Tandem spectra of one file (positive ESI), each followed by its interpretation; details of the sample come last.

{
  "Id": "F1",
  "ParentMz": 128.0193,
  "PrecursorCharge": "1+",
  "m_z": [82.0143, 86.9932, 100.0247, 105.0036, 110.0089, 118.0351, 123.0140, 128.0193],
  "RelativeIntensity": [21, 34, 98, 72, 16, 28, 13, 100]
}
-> Likely magnesium adduct ion: MgC3H6NO3+. Observed at 28 s.

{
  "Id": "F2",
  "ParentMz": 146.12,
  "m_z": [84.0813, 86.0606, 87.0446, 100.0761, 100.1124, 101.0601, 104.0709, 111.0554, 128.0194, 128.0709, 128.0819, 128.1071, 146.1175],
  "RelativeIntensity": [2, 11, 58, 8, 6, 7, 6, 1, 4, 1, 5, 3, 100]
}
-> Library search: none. No confident formula. By mass alone: 87.0446 C4H7O2+, 86.0606 C4H8NO+. Observed at 33 s.

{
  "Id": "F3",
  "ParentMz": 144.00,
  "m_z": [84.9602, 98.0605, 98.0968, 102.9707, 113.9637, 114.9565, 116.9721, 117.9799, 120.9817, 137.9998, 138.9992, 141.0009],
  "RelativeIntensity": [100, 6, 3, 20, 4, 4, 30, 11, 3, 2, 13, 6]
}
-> Likely inorganic or metal-containing ion. Observed at 28 s.

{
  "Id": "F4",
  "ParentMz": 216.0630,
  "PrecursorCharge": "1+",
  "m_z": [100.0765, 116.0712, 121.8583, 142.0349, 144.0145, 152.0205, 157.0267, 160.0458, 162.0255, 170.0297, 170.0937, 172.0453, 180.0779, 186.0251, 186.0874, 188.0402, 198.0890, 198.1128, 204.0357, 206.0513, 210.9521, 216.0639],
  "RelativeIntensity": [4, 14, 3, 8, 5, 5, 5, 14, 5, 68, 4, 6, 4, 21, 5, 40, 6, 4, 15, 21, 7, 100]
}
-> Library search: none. No confident formula. By mass alone: 116.0712 C5H10NO2+. Observed at 31 s.

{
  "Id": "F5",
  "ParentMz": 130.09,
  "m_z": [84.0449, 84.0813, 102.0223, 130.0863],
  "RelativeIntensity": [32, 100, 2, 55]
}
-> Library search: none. No confident formula. Observed at 33 s.

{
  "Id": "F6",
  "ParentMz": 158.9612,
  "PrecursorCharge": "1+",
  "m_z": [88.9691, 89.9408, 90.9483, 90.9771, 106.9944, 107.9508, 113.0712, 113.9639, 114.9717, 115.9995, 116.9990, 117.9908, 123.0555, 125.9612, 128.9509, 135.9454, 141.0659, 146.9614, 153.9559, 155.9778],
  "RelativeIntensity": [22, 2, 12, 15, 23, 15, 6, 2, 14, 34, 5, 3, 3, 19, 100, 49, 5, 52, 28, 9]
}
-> Likely inorganic or metal-containing ion. Observed at 28 s.

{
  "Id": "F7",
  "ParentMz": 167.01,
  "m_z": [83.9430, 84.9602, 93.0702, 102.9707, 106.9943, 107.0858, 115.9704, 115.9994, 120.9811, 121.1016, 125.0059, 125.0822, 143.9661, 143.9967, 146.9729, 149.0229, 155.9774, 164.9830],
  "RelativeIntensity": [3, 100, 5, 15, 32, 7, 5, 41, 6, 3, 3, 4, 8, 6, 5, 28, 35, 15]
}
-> Likely inorganic or metal-containing ion. A better scan would help confirm this. Observed at 27 s.

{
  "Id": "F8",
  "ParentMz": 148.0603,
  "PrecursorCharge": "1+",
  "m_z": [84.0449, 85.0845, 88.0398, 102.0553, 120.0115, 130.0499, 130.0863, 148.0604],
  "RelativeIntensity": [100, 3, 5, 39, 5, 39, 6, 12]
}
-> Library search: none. No confident formula. By mass alone: 130.0499 C5H8NO3+, 102.0553 C4H8NO2+, 88.0398 C3H6NO2+, 84.0449 C4H6NO+. Observed at 29 s.

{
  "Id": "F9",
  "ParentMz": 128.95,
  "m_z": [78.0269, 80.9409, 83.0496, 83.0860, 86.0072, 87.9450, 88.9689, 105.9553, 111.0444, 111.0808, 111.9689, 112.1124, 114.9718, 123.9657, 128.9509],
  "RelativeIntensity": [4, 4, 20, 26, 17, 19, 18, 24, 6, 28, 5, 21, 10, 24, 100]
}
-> Likely inorganic or metal-containing ion. Observed at 26 s.

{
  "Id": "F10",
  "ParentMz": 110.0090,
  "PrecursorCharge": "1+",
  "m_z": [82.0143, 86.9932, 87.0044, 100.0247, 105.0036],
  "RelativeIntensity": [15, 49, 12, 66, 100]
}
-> Likely magnesium adduct ion: MgC3H4NO2+. Observed at 29 s.

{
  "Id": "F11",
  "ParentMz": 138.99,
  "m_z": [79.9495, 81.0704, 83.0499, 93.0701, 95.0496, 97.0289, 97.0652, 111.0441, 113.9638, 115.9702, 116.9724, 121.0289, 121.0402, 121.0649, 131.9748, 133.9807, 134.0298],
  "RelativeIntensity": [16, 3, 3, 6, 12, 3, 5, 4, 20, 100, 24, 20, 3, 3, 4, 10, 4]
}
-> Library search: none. No confident formula. Observed at 27 s.

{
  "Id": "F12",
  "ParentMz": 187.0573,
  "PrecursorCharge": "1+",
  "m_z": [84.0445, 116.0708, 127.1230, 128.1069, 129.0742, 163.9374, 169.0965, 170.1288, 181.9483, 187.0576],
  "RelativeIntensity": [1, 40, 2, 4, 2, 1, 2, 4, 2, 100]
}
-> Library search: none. No confident formula. Observed at 32 s.

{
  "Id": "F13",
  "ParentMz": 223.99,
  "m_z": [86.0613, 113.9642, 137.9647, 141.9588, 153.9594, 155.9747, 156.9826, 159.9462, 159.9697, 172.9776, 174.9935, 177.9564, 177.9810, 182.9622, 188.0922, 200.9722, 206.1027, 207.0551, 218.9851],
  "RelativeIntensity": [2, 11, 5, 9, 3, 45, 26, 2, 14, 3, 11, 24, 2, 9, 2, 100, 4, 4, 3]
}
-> Likely inorganic or metal-containing ion. Observed at 27 s.

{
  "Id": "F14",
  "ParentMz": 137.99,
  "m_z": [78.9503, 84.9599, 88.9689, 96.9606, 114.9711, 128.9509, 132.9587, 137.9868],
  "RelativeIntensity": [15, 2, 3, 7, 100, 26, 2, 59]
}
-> Likely inorganic or metal-containing ion. Observed at 26 s.

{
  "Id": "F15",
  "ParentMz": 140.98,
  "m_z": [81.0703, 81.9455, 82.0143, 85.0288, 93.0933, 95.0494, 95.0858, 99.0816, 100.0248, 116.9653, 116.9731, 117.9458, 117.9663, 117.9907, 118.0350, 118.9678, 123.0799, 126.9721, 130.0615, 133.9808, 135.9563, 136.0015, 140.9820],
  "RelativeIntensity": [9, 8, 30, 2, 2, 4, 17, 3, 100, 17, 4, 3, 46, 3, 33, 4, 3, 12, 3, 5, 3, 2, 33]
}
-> Likely inorganic or metal-containing ion. A better scan would help confirm this. Observed at 27 s.

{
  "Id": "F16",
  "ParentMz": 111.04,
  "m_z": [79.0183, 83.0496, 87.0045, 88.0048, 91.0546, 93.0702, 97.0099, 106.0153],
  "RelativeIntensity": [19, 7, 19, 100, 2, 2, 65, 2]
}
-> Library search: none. No confident formula. Observed at 26 s.

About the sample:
Organism or sample type: Homo sapiens
Acquired on: Q Exactive
Sample: method: Q Exactive; material: feces
Data set: AMG SeedGrant
Tags: fecal, American gut, uk gut
